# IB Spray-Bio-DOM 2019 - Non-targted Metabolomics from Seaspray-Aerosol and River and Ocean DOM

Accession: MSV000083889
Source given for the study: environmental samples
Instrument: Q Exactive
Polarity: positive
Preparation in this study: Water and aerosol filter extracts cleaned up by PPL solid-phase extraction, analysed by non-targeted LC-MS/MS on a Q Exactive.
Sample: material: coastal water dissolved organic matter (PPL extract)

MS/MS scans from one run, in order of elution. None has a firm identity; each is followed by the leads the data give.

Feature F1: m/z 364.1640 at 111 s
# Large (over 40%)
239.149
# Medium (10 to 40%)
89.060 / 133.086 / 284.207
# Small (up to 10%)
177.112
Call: Precursor loses SO3 to 284.207. Small ions: 89.060 C4H9O2+. Often a marker: 89.060 (polyethylene glycol unit); isomers are possible.

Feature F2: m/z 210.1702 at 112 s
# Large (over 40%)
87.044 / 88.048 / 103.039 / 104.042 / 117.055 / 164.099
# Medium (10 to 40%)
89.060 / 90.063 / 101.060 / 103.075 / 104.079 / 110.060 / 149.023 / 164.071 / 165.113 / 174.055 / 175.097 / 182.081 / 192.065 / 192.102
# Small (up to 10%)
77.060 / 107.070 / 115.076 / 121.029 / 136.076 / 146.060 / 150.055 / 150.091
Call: Ion formula C9H24NO4+; adduct and structure open. This scan alone may not settle the call.

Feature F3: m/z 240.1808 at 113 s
# Large (over 40%)
103.039 [C4H7O3+]
# Medium (10 to 40%)
89.060 [C4H9O2+] / 165.076 / 195.123 [C8H19O5+]
# Small (up to 10%)
121.050 [C4H9O4+] / 133.086 / 177.076
Call: Likely formula C10H22O5 ([M+NH4]+, ion C10H26NO5+).

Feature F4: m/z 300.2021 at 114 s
# Large (over 40%)
87.044 [C4H7O2+] / 89.060 [C4H9O2+] / 133.086 / 283.176 [C12H27O7+]
# Medium (10 to 40%)
131.071 [C6H11O3+] / 177.113 / 219.123 [C10H19O5+] / 237.133 [C10H21O6+]
# Small (up to 10%)
101.060 [C5H9O2+] / 103.039 [C4H7O3+] / 112.051 / 126.067 / 239.149 [C10H23O6+] / 264.088 / 282.100 / 282.143
Call: Likely Hexaethylene glycol, OCCOCCOCCOCCOCCOCCO (C12H26O7, [M+NH4]+). Class: Organooxygen compounds.
Possible structures for C12H26O7 [M+NH4]+ (probability): Hexaethylene glycol, OCCOCCOCCOCCOCCOCCO, p=80%; something else, p=20%

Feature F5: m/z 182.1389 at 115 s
# Large (over 40%)
103.075 [C5H11O2+]
# Medium (10 to 40%)
89.060 [C4H9O2+] / 133.086 / 165.112 [C7H17O4+]
Call: Likely Triethylene glycol monomethyl ether, COCCOCCOCCO (C7H16O4, [M+NH4]+). Class: Organooxygen compounds.
Possible structures for C7H16O4 [M+NH4]+ (probability): Triethylene glycol monomethyl ether, COCCOCCOCCO, p=80%; something else, p=20%

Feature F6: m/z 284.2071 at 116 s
# Large (over 40%)
89.060 [C4H9O2+] / 133.086 / 239.149 [C10H23O6+]
# Small (up to 10%)
151.097 [C6H15O4+] / 177.113 / 195.123 [C8H19O5+]
Call: Tentatively 3,6,9,12,15-Pentaoxaheptadecan-1-ol, CCOCCOCCOCCOCCOCCO (C12H26O6, [M+NH4]+). Class: Organooxygen compounds.
Possible structures for C12H26O6 [M+NH4]+ (probability): 3,6,9,12,15-Pentaoxaheptadecan-1-ol, CCOCCOCCOCCOCCOCCO, p=55%; something else, p=45%

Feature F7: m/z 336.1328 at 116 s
# Large (over 40%)
89.060 [C4H9O2+] / 239.149 [C10H23O6+]
# Medium (10 to 40%)
133.086
# Small (up to 10%)
177.112 [C8H17O4+]
Call: Tentatively O=S(=O)(O)OCCOCCOCCOCCOCCO (C10H22O9S, [M+NH4]+).
Possible structures for C10H22O9S [M+NH4]+ (probability): O=S(=O)(O)OCCOCCOCCOCCOCCO, p=69%; something else, p=31%

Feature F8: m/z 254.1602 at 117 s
# Large (over 40%)
87.044 [C4H7O2+]
# Medium (10 to 40%)
89.060 [C4H9O2+] / 103.039 [C4H7O3+] / 103.075 [C5H11O2+] / 117.055 [C5H9O3+] / 131.070 [C6H11O3+] / 163.097 [C7H15O4+] / 191.092 [C8H15O5+] / 208.098 / 209.102 [C8H17O6+] / 236.090
# Small (up to 10%)
84.081 / 90.055 / 90.063 / 104.043 / 121.065 [C8H9O+] / 133.086 / 134.089 / 190.087 / 194.081 / 208.061 / 219.122 [C10H19O5+] / 236.056 / 237.132
Call: Likely formula C10H20O6 ([M+NH4]+, ion C10H24NO6+).

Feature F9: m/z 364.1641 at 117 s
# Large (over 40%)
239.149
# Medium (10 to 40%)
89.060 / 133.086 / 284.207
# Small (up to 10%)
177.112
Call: Precursor loses SO3 to 284.207. Small ions: 89.060 C4H9O2+. Often a marker: 89.060 (polyethylene glycol unit); isomers are possible. Ranked ion formulas (unconfirmed): C14H27N3O6P+ (score 0.08, explains 76%).

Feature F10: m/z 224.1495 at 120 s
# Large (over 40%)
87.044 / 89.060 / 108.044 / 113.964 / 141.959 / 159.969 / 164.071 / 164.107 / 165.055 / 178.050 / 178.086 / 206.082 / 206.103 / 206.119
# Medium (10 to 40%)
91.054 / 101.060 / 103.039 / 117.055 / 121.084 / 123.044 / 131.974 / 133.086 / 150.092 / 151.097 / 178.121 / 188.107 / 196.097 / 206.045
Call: Small ions: 151.097 C6H15O4+, 89.060 C4H9O2+. Often a marker: 89.060 (polyethylene glycol unit); isomers are possible.

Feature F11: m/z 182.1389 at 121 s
# Large (over 40%)
103.075 [C5H11O2+]
# Medium (10 to 40%)
89.060 [C4H9O2+] / 133.086 / 165.112 [C7H17O4+]
Call: Likely Triethylene glycol monomethyl ether, COCCOCCOCCO (C7H16O4, [M+NH4]+). Class: Organooxygen compounds.
Possible structures for C7H16O4 [M+NH4]+ (probability): Triethylene glycol monomethyl ether, COCCOCCOCCO, p=80%; something else, p=20%

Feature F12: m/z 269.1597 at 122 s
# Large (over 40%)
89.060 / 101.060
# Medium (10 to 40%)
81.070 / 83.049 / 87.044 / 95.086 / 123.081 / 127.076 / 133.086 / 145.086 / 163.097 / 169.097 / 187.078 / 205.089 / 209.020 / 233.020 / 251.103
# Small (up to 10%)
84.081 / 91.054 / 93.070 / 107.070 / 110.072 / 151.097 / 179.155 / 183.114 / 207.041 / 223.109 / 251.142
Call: Small ions: 169.097 C8H13N2O2+, 163.097 C7H15O4+, 151.097 C6H15O4+, 110.072 C5H8N3+, 107.070 C4H11O3+, 89.060 C4H9O2+, 84.081 C5H10N+. Often a marker: 89.060 (polyethylene glycol unit); isomers are possible.

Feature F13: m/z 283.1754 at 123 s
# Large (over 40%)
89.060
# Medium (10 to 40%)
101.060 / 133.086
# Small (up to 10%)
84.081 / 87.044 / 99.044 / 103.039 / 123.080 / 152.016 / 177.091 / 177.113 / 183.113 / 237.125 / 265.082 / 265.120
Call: Ranked ion formulas (unconfirmed): C12H27O7+ (score 0.65, explains 57%). Top candidate: [M+H]+ of C12H26O7. Under C12H27O7+: fragment formulas: 123.080 C8H11O+, 103.039 C4H7O3+, 101.060 C5H9O2+, 99.044 C5H7O2+, 89.060 C4H9O2+, 87.044 C4H7O2+. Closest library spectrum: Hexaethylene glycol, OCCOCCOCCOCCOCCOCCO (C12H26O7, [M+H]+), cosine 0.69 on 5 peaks; too weak to name it.

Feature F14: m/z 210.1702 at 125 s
# Large (over 40%)
103.075 [C5H11O2+] / 117.055 / 165.112 [C7H17O4+]
# Medium (10 to 40%)
87.044 [C4H7O2+] / 89.060 [C4H9O2+] / 101.060 [C5H9O2+] / 110.060 / 115.076 [C6H11O2+] / 124.076 / 133.086 / 150.055 / 164.070 / 164.107 / 174.055 / 182.081 / 192.064 / 192.077 / 192.102 / 192.136
# Small (up to 10%)
103.039 [C4H7O3+] / 135.065 / 136.075 / 146.060 / 149.023 / 150.091 / 164.083 / 175.097 / 192.029
Call: Likely formula C9H20O4 ([M+NH4]+, ion C9H24NO4+). Class: Organooxygen compounds. This scan alone may not settle the call.

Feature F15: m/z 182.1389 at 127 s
# Large (over 40%)
103.075 [C5H11O2+]
# Medium (10 to 40%)
89.060 [C4H9O2+] / 133.086 / 165.112 [C7H17O4+]
Call: Likely Triethylene glycol monomethyl ether, COCCOCCOCCO (C7H16O4, [M+NH4]+). Class: Organooxygen compounds.
Possible structures for C7H16O4 [M+NH4]+ (probability): Triethylene glycol monomethyl ether, COCCOCCOCCO, p=80%; something else, p=20%

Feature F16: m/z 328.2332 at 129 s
# Large (over 40%)
89.060 [C4H9O2+] / 103.039 [C4H7O3+] / 133.086 / 283.176 [C12H27O7+]
# Medium (10 to 40%)
87.044 [C4H7O2+] / 115.039 [C5H7O3+] / 117.055 [C5H9O3+] / 121.050 [C4H9O4+] / 133.050 [C5H9O4+] / 163.060 [C6H11O5+] / 177.113 [C8H17O4+] / 191.055 / 265.092
# Small (up to 10%)
82.065 / 99.044 [C5H7O2+] / 101.060 [C5H9O2+] / 105.070 [C8H9+] / 107.049 [C7H7O+] / 122.096 / 128.070 / 131.070 [C6H11O3+] / 145.050 [C6H9O4+] / 196.145 / 209.067 / 235.081 / 292.082 / 310.093 / 310.132
Call: Likely formula C14H30O7 ([M+NH4]+, ion C14H34NO7+). Class: Organooxygen compounds. This scan alone may not settle the call.

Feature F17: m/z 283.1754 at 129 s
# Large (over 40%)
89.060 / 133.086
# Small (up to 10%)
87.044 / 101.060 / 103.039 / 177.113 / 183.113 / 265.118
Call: Ranked ion formulas (unconfirmed): C12H27O7+ (score 0.58, explains 68%). Top candidate: [M+H]+ of C12H26O7. Under C12H27O7+: fragments: 177.113 C8H17O4+, 103.039 C4H7O3+, 101.060 C5H9O2+, 89.060 C4H9O2+, 87.044 C4H7O2+. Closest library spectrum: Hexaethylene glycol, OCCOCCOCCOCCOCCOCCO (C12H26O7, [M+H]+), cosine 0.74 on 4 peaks; too weak to name it.

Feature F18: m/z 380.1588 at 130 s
# Large (over 40%)
89.060 [C4H9O2+] / 133.086 / 283.176 [C12H27O7+]
# Medium (10 to 40%)
177.112 [C8H17O4+]
Call: Tentatively O=S(=O)(O)OCCOCCOCCOCCOCCOCCO (C12H26O10S, [M+NH4]+). Class: Organic sulfuric acids and derivatives.
Possible structures for C12H26O10S [M+NH4]+ (probability): O=S(=O)(O)OCCOCCOCCOCCOCCOCCO, p=63%; something else, p=37%

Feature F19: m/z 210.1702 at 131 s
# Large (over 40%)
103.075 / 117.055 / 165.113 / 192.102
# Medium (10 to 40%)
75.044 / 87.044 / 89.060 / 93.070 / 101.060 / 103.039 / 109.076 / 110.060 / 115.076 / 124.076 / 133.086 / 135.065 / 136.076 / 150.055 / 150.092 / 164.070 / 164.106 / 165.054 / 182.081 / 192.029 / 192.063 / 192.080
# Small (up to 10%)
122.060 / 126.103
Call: Ion formula C9H24NO4+; adduct and structure open. This scan alone may not settle the call.
